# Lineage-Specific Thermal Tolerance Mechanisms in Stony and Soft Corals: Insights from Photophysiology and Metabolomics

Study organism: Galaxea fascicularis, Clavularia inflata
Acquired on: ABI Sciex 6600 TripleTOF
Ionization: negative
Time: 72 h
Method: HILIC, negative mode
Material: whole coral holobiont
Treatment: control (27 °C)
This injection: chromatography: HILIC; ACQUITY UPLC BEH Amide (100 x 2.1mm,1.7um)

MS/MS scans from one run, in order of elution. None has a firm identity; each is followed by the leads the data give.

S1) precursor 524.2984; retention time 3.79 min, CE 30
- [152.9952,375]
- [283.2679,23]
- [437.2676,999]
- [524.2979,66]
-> Likely the lipid LPS 18:0 (C24H48NO9P, [M-H]-). Confidence 0.82.
Fragment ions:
524.2979: C24H47NO9P- precursor
437.2676: C21H42O7P-
152.9952: C3H6O5P-

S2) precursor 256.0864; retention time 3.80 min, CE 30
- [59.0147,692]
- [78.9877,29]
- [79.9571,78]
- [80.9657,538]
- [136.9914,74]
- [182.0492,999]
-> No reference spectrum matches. Ranked ion formulas (unconfirmed): C8H18NO6S- (score 0.62, explains 92%). Top candidate: [M-H]- of C8H19NO6S. If C8H18NO6S-: main product ions: 182.0492 C5H12NO4S-, 136.9914 C3H5O4S-, 80.9657 HO3S-, 59.0147 C2H3O2-.

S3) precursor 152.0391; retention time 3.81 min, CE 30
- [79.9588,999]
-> Best ion formula, uncertain: C5H4N5O-. What was isolated is the M+2 isotope of that ion.

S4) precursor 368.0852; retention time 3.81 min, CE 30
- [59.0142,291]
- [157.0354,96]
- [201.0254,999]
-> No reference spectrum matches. Ranked ion formulas (unconfirmed): C11H19N3O9P- (score 0.30, explains 94%). Small ions: 59.0142 C2H3O2-.

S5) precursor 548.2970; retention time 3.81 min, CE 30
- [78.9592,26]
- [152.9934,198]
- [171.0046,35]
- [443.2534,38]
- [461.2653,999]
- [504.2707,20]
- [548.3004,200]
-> Ion C26H47NO9P-, likely [M-H]- of C26H48NO9P; structure open. Likely class: Glycerophospholipids. Confidence 0.84.
Fragment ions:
548.3004: C26H47NO9P- precursor
461.2653: C23H42O7P-

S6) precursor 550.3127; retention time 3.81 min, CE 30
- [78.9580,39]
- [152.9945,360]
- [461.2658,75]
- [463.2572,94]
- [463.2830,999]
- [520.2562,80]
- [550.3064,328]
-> Ion C26H49NO9P-, likely [M-H]- of C26H50NO9P; structure open. Likely class: Glycerophospholipids. Confidence 0.96.
Fragment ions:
463.2830: C23H44O7P-
461.2658: C23H42O7P-

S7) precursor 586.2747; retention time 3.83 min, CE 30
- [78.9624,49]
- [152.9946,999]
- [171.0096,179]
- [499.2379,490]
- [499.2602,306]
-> Best ion formula, uncertain: C28H45NO10P-. This scan alone may not settle the call.

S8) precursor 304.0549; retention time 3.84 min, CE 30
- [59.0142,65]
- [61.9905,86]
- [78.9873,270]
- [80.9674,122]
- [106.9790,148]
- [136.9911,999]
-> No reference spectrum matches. Ranked ion formulas (unconfirmed): C11H9F3N3O4- (score 0.14, explains 59%). Small ions: 59.0142 C2H3O2-.

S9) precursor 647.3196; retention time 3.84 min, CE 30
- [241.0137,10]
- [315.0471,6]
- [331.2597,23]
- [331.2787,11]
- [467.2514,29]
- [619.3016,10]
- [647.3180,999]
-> Ion formula C31H52O12P-; adduct and structure open. This scan alone may not settle the call.

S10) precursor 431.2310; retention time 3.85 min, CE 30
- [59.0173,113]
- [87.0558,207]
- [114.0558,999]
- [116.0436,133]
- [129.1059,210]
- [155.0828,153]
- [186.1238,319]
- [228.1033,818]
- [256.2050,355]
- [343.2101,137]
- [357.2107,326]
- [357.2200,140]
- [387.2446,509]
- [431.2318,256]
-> Ion C22H31N4O5-, likely [M-H]- of C22H32N4O5; structure open. Likely class: Polypeptides. This scan alone may not settle the call. Confidence 0.91.
Chance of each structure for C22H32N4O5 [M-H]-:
CC(N)C(=O)NC(C(=O)NC(Cc1ccccc1)C(=O)N1CCCC1C(=O)O)C(C)C (in silico) (0.07)
CC(N)C(=O)NC(Cc1ccccc1)C(=O)NC(C(=O)N1CCCC1C(=O)O)C(C)C (in silico) (0.07)
not listed (0.86)
Fragment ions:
431.2318: C22H31N4O5- precursor
357.2200: C21H29N2O3-
228.1033: C14H14NO2-
186.1238: C8H16N3O2-
155.0828: C7H11N2O2-
114.0558: C5H8NO2-
87.0558: C3H7N2O-

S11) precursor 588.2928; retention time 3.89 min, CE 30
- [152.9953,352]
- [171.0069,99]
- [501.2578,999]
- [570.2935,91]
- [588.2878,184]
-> Best ion formula, uncertain: C28H47NO10P-.

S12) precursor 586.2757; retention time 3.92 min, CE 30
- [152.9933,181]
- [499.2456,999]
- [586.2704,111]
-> Likely the lipid PS 22:4 (C28H46NO10P, [M-H]-). This scan alone may not settle the call. Confidence 0.77.
Fragment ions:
499.2456: C25H40O8P-

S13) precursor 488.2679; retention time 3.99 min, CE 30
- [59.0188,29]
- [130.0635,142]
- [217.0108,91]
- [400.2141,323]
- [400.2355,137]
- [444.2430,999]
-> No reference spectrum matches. Ranked ion formulas (unconfirmed): C24H42NO7S- (score 0.53, explains 94%). Top candidate: [M-H]- of C24H43NO7S. If C24H42NO7S-: assigned ions: 444.2430 C22H38NO6S-, 400.2141 C20H34NO5S-.

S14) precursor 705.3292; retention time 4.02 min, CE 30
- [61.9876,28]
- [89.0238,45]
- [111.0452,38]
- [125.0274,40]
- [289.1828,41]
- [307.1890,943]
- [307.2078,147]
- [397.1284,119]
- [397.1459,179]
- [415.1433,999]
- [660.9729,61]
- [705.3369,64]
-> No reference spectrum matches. Ranked ion formulas (unconfirmed): C41H45N4O7- (score 0.10, explains 91%).

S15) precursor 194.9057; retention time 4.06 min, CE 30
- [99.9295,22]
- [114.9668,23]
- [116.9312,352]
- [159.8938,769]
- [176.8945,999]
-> Likely inorganic or metal-containing ion. Confidence 0.80.

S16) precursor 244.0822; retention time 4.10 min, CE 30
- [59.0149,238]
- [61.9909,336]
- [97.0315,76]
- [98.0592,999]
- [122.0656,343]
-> Best ion formula, uncertain: C10H14NO6-.

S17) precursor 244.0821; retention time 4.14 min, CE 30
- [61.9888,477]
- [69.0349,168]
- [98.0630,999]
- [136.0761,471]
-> Ion formula C10H14NO6-; adduct and structure open. This scan alone may not settle the call. Confidence 0.93.
Fragment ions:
136.0761: C8H10NO-
69.0349: C4H5O-

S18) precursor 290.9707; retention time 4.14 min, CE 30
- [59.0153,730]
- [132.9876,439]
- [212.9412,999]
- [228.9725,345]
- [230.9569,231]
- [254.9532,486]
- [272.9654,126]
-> Likely inorganic or metal-containing ion. This scan alone may not settle the call. Confidence 0.78.

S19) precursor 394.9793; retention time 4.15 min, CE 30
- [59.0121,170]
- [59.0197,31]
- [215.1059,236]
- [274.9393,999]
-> Likely inorganic or metal-containing ion. This scan alone may not settle the call. Confidence 0.78.

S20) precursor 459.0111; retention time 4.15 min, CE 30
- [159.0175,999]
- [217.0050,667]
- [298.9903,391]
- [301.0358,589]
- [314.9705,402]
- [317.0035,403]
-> Likely inorganic or metal-containing ion. This scan alone may not settle the call. Confidence 0.78. The spectrum may be mixed.

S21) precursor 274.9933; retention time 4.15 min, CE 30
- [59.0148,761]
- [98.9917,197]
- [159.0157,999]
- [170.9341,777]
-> Likely inorganic or metal-containing ion. This scan alone may not settle the call. Confidence 0.78.

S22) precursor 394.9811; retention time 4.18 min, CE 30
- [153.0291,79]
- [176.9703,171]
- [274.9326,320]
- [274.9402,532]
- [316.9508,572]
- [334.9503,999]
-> Likely inorganic or metal-containing ion. This scan alone may not settle the call. Confidence 0.78.

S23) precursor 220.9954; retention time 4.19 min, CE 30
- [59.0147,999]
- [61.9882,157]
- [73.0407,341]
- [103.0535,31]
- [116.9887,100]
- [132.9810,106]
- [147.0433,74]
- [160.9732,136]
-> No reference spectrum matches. Formula: undetermined. Precursor loses C2H4O2 to 160.9732. Small ions: 73.0407 C2H5N2O-, 59.0147 C2H3O2-.

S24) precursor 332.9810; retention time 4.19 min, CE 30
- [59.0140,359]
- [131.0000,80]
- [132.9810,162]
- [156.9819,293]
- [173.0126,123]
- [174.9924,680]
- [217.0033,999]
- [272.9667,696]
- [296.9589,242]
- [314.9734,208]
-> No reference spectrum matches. Formula: undetermined. Precursor loses 2 H2O to 296.9589. Small ions: 59.0140 C2H3O2-.

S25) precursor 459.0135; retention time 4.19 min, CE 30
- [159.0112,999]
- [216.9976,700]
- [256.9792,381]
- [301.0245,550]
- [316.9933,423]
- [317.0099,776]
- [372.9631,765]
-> Likely inorganic or metal-containing ion. This scan alone may not settle the call. Confidence 0.78.

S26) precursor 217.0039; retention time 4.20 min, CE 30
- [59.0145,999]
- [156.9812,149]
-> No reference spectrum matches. Ranked ion formulas (unconfirmed): C4H11O6P2- (score 0.46, explains 72%). Small ions: 59.0145 C2H3O2-.

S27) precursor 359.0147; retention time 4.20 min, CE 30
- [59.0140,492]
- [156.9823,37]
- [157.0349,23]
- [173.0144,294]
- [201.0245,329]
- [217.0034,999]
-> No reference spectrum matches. Formula: undetermined. Small ions: 59.0140 C2H3O2-.

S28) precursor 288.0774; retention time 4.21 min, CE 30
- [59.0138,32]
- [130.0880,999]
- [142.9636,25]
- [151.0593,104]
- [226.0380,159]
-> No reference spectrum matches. Formula: undetermined. Small ions: 130.0880 C6H12NO2-.

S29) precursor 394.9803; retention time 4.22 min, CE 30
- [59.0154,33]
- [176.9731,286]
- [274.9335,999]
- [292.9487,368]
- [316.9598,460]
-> Likely inorganic or metal-containing ion. Confidence 0.80.
